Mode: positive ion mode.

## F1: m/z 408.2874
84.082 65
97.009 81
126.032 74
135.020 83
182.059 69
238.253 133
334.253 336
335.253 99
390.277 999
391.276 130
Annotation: Ion formula probably C20H43NO5P+. RT 6.1 min.
Peak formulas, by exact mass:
  m/z 84.082 C5H10N+
  m/z 126.032 C2H9NO3P+
  m/z 135.020 C4H8O3P+
  m/z 238.253 C16H32N+ (loss of C4H11O5P)
  m/z 334.253 C17H37NO3P+ (loss of C3H6O2)
  m/z 390.277 C20H41NO4P+ (loss of H2O)

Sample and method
Species: Ceratotherium simum simum
Instrument: maXis
Preparation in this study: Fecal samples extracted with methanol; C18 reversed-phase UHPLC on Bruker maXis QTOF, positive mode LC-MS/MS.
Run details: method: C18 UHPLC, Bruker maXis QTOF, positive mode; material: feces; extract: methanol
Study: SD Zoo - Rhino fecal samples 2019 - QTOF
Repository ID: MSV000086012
